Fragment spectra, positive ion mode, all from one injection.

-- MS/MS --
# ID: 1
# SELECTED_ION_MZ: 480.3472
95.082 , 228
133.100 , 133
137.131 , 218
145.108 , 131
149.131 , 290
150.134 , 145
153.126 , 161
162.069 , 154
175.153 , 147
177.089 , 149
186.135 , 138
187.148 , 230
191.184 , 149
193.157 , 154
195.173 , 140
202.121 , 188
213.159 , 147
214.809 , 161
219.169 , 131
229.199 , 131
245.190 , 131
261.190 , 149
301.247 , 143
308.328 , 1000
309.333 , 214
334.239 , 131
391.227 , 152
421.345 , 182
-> Tentative composition C24H51NO6P+. A better scan would help confirm this. Retention 8.0 min.

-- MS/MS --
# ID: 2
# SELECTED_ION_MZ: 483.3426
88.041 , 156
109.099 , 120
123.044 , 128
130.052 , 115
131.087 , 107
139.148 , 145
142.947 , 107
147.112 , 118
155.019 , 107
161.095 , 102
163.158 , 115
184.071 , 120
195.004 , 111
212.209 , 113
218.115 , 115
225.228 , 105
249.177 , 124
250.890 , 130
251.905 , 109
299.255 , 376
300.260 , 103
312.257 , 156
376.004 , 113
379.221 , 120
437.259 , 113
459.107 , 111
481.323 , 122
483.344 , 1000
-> Small ions: 147.112 C6H15N2O2+, 139.148 C10H19+. Retention 6.3 min.

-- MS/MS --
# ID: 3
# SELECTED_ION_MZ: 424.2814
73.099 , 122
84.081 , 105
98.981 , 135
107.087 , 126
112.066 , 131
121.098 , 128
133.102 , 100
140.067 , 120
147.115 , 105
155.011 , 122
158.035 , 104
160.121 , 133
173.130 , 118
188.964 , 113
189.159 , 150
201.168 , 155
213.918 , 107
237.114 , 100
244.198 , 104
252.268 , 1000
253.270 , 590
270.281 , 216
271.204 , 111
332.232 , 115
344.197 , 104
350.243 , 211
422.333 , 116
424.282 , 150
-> Tentative composition C20H43NO6P+. A better scan would help confirm this. Retention 6.6 min.

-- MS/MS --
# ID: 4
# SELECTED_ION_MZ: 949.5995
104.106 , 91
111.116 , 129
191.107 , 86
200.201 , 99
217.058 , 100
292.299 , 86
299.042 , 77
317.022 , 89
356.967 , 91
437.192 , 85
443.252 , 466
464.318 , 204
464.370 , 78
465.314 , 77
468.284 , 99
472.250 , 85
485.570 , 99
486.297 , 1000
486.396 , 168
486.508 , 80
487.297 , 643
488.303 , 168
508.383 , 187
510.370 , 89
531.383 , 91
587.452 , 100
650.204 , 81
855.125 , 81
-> A weak lead: LPE O-18:2, C23H46NO6P, [2M+Na]+. This ion alone may not settle the call. Retention 7.1 min.
Fragment ions: m/z 464.370 C26H51NNaO4+; m/z 200.201 C12H26NO+; m/z 191.107 C12H15O2+; m/z 111.116 C8H15+; m/z 104.106 C5H14NO+

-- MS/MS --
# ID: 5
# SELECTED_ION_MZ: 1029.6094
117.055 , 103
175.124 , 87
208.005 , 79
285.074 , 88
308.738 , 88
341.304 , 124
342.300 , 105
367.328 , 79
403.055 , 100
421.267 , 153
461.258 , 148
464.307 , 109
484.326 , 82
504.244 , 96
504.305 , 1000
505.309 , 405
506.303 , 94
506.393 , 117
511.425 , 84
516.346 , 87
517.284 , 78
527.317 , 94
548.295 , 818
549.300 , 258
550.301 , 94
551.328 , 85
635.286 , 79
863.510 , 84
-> Small ions: 117.055 C5H9O3+. Retention 7.4 min.

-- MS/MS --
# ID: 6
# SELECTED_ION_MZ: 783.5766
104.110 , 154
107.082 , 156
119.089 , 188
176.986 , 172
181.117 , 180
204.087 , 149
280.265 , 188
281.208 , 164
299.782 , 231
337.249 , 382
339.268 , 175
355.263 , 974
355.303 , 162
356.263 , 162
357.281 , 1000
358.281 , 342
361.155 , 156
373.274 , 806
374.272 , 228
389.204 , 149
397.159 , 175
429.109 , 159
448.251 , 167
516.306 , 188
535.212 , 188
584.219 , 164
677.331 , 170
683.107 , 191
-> Tentative composition C48H79O8+. Some main peaks are unassigned, so the spectrum may be mixed. Retention 6.5 min.

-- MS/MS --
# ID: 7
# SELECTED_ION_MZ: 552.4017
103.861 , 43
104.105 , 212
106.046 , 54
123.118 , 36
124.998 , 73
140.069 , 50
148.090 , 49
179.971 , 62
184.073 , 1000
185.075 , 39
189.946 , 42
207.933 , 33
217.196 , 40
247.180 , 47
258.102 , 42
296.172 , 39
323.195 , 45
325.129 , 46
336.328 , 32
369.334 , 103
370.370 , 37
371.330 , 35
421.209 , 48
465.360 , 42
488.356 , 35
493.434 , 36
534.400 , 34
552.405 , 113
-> A weak lead: LPC 20:0, C28H58NO7P, [M+H]+. Retention 8.2 min.
Fragment ions: m/z 552.405 C28H59NO7P+ precursor; m/z 369.334 C23H45O3+; m/z 184.073 C5H15NO4P+

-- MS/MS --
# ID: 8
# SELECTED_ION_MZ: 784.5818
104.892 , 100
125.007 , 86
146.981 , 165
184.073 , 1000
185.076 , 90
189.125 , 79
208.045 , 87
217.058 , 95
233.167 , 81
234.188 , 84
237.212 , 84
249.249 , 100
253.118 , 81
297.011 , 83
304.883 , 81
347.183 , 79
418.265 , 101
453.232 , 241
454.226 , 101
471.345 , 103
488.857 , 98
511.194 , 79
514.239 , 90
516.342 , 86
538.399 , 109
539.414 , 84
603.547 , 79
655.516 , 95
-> Likely the lipid PC 36:3 (C44H82NO8P, [M+H]+). Retention 8.2 min.
Fragment ions: m/z 516.342 C27H51NO6P+; m/z 471.345 C23H52O7P+; m/z 347.183 C13H32O8P+; m/z 184.073 C5H15NO4P+

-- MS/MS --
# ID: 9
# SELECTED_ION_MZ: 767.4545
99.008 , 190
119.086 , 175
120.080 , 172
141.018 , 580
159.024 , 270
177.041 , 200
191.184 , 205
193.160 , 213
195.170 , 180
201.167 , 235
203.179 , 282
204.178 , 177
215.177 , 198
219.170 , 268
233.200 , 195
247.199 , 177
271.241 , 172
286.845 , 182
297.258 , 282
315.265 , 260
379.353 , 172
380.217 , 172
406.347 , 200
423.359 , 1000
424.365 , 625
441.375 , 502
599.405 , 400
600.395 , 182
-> Small ions: 120.080 C8H10N+, 119.086 C9H11+, 99.008 C4H3O3+. Often a marker: 120.080 (phenylalanine immonium); isomers are possible. Retention 5.7 min.

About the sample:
Sample origin: Mus musculus
MS platform: maXis
Run details: method: extraction methanol-water (1:1); C18 positive ESI; extract: methanol-water (1:1); genotype: specific pathogen free; health: healthy; sex: female
Data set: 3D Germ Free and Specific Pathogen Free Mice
Tags: mouse
